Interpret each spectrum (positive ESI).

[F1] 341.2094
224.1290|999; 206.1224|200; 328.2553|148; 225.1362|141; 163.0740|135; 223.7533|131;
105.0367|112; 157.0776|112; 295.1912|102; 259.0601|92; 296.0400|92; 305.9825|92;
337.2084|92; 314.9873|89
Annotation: Tentative composition C17H29N2O5+. This scan alone may not settle the call. Confidence 0.74. Elutes at 141 s.
Annotated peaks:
- 224.1290 C12H18NO3+ (loss of C5H11NO2)

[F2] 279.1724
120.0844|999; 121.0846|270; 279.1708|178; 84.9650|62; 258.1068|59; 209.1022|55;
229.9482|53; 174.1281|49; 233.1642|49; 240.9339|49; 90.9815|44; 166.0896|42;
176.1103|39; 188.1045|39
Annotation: Tentative composition C15H23N2O3+. Some main peaks are unassigned, so the spectrum may be mixed. Elutes at 149 s.

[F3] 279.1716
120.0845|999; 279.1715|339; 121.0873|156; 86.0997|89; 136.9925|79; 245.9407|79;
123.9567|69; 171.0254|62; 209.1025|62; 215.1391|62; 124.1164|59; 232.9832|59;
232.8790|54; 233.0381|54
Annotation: Ion C15H23N2O3+, likely [M+H]+ of C15H22N2O3; structure open. Some main peaks are unassigned, so the spectrum may be mixed. Elutes at 150 s.

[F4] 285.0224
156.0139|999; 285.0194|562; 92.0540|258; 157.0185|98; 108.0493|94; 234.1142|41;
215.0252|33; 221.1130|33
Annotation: The ion is C10H10ClN4O2S+. This scan alone may not settle the call. Some main peaks are unassigned, so the spectrum may be mixed. Elutes at 150 s.

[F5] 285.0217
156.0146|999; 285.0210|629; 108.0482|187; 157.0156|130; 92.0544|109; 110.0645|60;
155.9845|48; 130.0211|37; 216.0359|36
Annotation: The ion is C10H10ClN4O2S+. This scan alone may not settle the call. Some main peaks are unassigned, so the spectrum may be mixed. Elutes at 151 s.

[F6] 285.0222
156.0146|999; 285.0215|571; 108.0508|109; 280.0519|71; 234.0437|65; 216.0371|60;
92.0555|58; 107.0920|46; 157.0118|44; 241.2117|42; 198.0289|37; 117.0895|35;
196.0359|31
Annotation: Tentative composition C10H10ClN4O2S+. Some main peaks are unassigned, so the spectrum may be mixed. Elutes at 152 s.

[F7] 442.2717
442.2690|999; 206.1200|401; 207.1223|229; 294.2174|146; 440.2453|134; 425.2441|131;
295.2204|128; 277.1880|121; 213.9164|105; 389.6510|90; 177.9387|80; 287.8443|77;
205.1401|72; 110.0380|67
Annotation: Tentative composition C25H36N3O4+. This scan alone may not settle the call. Elutes at 154 s.

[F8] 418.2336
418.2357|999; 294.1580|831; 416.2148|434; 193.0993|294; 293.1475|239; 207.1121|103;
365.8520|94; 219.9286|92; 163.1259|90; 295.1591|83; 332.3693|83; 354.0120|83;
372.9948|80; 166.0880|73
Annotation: Tentative composition C23H28N7O+. This scan alone may not settle the call. Elutes at 172 s.

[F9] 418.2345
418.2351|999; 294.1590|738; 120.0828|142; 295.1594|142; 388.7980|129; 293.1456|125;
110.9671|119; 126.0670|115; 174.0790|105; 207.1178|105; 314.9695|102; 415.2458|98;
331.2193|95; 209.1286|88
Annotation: Tentative composition C23H28N7O+. This scan alone may not settle the call. Elutes at 180 s.

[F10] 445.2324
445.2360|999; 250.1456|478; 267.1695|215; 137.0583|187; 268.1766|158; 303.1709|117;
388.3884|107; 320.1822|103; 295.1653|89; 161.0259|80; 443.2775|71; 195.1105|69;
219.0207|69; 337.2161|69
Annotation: The ion is C24H33N2O6+. This scan alone may not settle the call. Elutes at 187 s.

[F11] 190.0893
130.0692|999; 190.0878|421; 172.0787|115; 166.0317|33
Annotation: Ion C8H16NO2S+, likely [M+H]+ of C8H15NO2S; structure open. This scan alone may not settle the call. Confidence 0.77. Elutes at 201 s.
Annotated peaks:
- 190.0878 C8H16NO2S+ precursor
- 172.0787 C8H14NOS+ (loss of H2O)
- 130.0692 C6H12NS+ (loss of C2H4O2)

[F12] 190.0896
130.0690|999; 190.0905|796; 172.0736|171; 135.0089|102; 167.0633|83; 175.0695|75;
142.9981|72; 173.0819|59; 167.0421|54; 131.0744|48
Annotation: Tentative composition C8H16NO2S+. This scan alone may not settle the call. Confidence 0.72. Elutes at 202 s.
Annotated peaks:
- 190.0905 C8H16NO2S+ precursor
- 130.0690 C6H12NS+ (loss of C2H4O2)

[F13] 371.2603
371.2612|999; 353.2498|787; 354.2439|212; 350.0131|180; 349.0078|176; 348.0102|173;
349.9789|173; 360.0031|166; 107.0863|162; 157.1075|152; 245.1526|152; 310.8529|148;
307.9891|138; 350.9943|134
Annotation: The ion is C24H35O3+. This scan alone may not settle the call. Some main peaks are unassigned, so the spectrum may be mixed. Elutes at 217 s.

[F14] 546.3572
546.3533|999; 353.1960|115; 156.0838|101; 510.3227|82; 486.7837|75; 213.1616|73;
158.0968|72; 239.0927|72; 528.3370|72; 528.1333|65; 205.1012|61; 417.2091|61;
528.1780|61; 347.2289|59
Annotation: Tentative composition C30H48N3O6+. This scan alone may not settle the call. Elutes at 221 s.

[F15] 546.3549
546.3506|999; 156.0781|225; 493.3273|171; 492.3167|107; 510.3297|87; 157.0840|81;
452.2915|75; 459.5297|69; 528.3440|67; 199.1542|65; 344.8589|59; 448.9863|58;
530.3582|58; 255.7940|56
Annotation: Tentative composition C30H48N3O6+. Elutes at 222 s.

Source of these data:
Species: Homo sapiens
Mass spectrometer: impact
Material: feces
Method: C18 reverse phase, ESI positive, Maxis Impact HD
Time: day 18
Clinical group: healthy
Extract: ethanol-water (9:1)
Project: Malawi Legume Study
Tags: Stool, metabolomics
